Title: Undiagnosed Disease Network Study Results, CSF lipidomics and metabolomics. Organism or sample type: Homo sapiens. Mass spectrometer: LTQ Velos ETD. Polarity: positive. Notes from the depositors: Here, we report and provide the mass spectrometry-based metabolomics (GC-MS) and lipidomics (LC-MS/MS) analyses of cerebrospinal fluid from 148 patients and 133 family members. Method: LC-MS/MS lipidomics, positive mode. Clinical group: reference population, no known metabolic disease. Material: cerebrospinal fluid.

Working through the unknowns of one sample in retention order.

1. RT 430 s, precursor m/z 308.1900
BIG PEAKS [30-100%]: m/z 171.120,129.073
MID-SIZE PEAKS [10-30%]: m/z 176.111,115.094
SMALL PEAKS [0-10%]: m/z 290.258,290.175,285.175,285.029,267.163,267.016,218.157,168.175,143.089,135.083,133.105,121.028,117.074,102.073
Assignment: Ranked ion formulas (unconfirmed): C14H30NO4S+ (score 0.79, explains 71%). If right, neutral C14H29NO4S, [M+H]+. If C14H30NO4S+: assigned ions: 267.163 C12H27O4S+, 218.157 C11H24NOS+, 176.111 C8H18NOS+, 171.120 C10H19S+, 143.089 C8H15S+, 133.105 C7H17S+, 129.073 C7H13S+.

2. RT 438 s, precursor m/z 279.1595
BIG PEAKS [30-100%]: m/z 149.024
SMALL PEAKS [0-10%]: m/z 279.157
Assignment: [M+H]+ of C16H22O4; a weak lead is Dibutyl phthalate, CCCCOC(=O)c1ccccc1C(=O)OCCCC or something close to it. Class: Benzene and substituted derivatives. Confidence 0.52.
Peak assignments: m/z 279.157 C16H23O4+ precursor; m/z 149.024 C8H5O3+
Ranked candidates for C16H22O4 [M+H]+: Dibutyl phthalate, CCCCOC(=O)c1ccccc1C(=O)OCCCC, p=52%; Diisobutyl phthalate, CC(C)COC(=O)c1ccccc1C(=O)OCC(C)C, p=7%; MEHP, CCCCC(CC)COC(=O)c1ccccc1C(=O)O, p=5%; none of these, p=36%

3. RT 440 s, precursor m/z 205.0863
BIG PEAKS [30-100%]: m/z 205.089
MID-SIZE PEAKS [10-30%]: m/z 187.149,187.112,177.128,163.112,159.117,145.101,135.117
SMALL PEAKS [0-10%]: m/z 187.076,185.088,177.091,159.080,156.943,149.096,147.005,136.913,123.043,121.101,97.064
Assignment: Best ion formula, uncertain: C12H13O3+. This scan alone may not settle the call.

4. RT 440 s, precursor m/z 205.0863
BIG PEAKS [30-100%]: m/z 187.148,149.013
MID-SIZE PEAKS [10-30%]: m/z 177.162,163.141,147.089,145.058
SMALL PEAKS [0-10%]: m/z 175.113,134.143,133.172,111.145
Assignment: Best ion formula, uncertain: C12H13O3+. This scan alone may not settle the call. Some main peaks are unassigned, so the spectrum may be mixed.

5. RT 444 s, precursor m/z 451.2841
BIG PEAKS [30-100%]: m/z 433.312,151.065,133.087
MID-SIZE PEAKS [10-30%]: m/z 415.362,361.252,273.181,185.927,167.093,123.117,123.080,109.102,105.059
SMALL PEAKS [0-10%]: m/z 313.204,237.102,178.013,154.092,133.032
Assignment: Small ions: 123.117 C9H15+, 109.102 C8H13+.

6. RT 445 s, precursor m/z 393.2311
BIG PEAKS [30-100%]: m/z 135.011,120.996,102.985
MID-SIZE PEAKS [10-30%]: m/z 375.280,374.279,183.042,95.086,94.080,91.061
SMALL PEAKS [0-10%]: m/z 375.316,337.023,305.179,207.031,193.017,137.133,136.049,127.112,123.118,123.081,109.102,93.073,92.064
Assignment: Small ions: 109.102 C8H13+, 95.086 C7H11+.

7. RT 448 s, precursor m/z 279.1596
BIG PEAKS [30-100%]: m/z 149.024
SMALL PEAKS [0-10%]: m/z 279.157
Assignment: Likely formula C16H22O4 ([M+H]+, ion C16H23O4+). Class: Benzene and substituted derivatives. Confidence 0.88.
Peak assignments: m/z 279.157 C16H23O4+ precursor; m/z 149.024 C8H5O3+
Ranked candidates for C16H22O4 [M+H]+: Dibutyl phthalate, CCCCOC(=O)c1ccccc1C(=O)OCCCC, p=30%; Diisobutyl phthalate, CC(C)COC(=O)c1ccccc1C(=O)OCC(C)C, p=5%; Octyl hydrogen phthalate, CCCCCCCCOC(=O)c1ccccc1C(=O)O, p=5%; none of these, p=60%

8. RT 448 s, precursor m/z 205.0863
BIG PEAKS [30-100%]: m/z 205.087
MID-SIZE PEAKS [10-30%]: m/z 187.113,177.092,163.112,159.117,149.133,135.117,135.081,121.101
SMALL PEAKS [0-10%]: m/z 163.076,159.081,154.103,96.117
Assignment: Best ion formula, uncertain: C12H13O3+. This scan alone may not settle the call.

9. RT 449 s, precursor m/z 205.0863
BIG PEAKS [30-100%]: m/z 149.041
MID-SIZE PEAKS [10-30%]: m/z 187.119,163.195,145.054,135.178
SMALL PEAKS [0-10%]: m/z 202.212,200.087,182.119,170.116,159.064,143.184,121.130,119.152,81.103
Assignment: Best ion formula, uncertain: C12H13O3+. This scan alone may not settle the call. Some main peaks are unassigned, so the spectrum may be mixed.

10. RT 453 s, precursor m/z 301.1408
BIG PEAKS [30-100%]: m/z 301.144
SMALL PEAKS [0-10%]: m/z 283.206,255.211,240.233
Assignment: The ion is C16H22NaO4+. Another ion of the same compound would help confirm this.

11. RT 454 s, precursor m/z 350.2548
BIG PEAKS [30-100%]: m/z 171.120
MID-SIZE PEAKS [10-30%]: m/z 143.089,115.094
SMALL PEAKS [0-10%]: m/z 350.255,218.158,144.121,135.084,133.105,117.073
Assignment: Ranked ion formulas (unconfirmed): C18H40NOS2+ (score 0.14, explains 82%).

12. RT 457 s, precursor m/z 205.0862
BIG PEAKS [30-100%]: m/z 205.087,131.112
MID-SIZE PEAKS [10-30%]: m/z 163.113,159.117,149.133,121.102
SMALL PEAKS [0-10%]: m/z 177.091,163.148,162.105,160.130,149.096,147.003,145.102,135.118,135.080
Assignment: Best ion formula, uncertain: C12H13O3+. This scan alone may not settle the call.

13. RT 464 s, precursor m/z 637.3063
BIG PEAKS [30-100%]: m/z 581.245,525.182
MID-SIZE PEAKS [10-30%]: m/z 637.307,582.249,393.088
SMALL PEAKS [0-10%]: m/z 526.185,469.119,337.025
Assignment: Best ion formula, uncertain: C33H51O8P2+. Confidence 0.58.
Peak assignments: m/z 637.307 C33H51O8P2+ precursor; m/z 581.245 C29H43O8P2+ (C4H8 lost); m/z 525.182 C25H35O8P2+; m/z 469.119 C21H27O8P2+; m/z 393.088 C15H23O8P2+
Ranked candidates for C33H50O8P2 [M+H]+: CC(C)(C)c1ccc(OP2(=O)OCC3(CO2)COP(=O)(Oc2ccc(C(C)(C)C)cc2C(C)(C)C)OC3)c(C(C)(C)C)c1, p=47%; none of these, p=53%

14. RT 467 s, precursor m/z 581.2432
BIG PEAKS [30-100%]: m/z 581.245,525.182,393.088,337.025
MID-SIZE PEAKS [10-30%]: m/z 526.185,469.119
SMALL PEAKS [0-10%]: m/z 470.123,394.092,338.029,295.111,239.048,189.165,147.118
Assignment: Losses from the precursor: C4H8 to 525.182. Small ions: 147.118 C11H15+.

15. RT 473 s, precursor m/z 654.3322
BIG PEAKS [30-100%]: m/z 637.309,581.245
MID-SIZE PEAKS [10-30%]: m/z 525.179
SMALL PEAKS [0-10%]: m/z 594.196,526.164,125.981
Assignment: Best ion formula, uncertain: C33H54NO8P2+. Confidence 0.58.
Peak assignments: m/z 637.309 C33H51O8P2+ (NH3 lost); m/z 581.245 C29H43O8P2+ (C4H11N lost); m/z 525.179 C25H35O8P2+
Ranked candidates for C33H50O8P2 [M+NH4]+: CC(C)(C)c1ccc(OP2(=O)OCC3(CO2)COP(=O)(Oc2ccc(C(C)(C)C)cc2C(C)(C)C)OC3)c(C(C)(C)C)c1, p=33%; none of these, p=67%

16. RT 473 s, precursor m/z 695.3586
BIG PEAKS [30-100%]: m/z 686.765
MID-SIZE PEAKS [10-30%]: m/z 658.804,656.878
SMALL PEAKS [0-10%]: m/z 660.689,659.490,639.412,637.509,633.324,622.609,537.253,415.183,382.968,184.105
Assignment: Best ion formula, uncertain: C35H57N2O8P2+. Another ion of the same compound would help confirm this. Some main peaks are unassigned, so the spectrum may be mixed.

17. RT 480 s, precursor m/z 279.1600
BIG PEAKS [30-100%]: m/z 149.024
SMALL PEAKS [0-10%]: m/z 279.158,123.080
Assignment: [M+H]+ of C16H22O4; a weak lead is Dibutyl phthalate, CCCCOC(=O)c1ccccc1C(=O)OCCCC or something close to it. Class: Benzene and substituted derivatives. Confidence 0.52.
Peak assignments: m/z 279.158 C16H23O4+ precursor; m/z 149.024 C8H5O3+
Ranked candidates for C16H22O4 [M+H]+: Dibutyl phthalate, CCCCOC(=O)c1ccccc1C(=O)OCCCC, p=52%; Diisobutyl phthalate, CC(C)COC(=O)c1ccccc1C(=O)OCC(C)C, p=7%; MEHP, CCCCC(CC)COC(=O)c1ccccc1C(=O)O, p=5%; none of these, p=36%

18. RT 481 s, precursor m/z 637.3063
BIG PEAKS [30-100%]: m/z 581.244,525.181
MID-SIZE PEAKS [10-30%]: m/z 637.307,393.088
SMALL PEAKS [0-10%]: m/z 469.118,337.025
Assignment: Best ion formula, uncertain: C33H51O8P2+. Another ion of the same compound would help confirm this. Confidence 0.61.
Peak assignments: m/z 637.307 C33H51O8P2+ precursor; m/z 581.244 C29H43O8P2+ (C4H8 lost); m/z 525.181 C25H35O8P2+; m/z 469.118 C21H27O8P2+; m/z 393.088 C15H23O8P2+

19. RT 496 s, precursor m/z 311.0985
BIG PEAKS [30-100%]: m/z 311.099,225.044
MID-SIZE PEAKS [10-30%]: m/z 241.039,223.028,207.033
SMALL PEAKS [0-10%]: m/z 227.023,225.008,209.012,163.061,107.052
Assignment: Likely siloxane background ion. Confidence 0.95.

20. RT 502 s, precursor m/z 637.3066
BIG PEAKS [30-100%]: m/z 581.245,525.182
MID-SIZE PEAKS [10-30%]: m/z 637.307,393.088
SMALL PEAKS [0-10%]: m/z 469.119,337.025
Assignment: Ranked ion formulas (unconfirmed): C29H49O15+ (score 0.51, explains 100%). If right, neutral C29H48O15, [M+H]+. If C29H49O15+: fragments: 581.245 C25H41O15+, 525.182 C21H33O15+, 469.119 C17H25O15+, 393.088 C11H21O15+, 337.025 C7H13O15+. Losses from the precursor: C4H8 to 581.245.

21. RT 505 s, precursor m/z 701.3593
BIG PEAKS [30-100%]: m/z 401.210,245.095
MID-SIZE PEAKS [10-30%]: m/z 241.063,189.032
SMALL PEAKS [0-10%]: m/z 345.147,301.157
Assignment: Best ion formula, uncertain: C35H59O10P2+. Confidence 0.75.
Peak assignments: m/z 401.210 C20H34O6P+; m/z 189.032 C7H10O4P+

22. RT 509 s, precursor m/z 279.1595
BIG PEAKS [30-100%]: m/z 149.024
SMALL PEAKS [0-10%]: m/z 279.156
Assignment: [M+H]+ of C16H22O4; a weak lead is Dibutyl phthalate, CCCCOC(=O)c1ccccc1C(=O)OCCCC or something close to it. Class: Benzene and substituted derivatives. Confidence 0.51.
Peak assignments: m/z 149.024 C8H5O3+
Ranked candidates for C16H22O4 [M+H]+: Dibutyl phthalate, CCCCOC(=O)c1ccccc1C(=O)OCCCC, p=51%; Diisobutyl phthalate, CC(C)COC(=O)c1ccccc1C(=O)OCC(C)C, p=7%; MEHP, CCCCC(CC)COC(=O)c1ccccc1C(=O)O, p=5%; none of these, p=37%
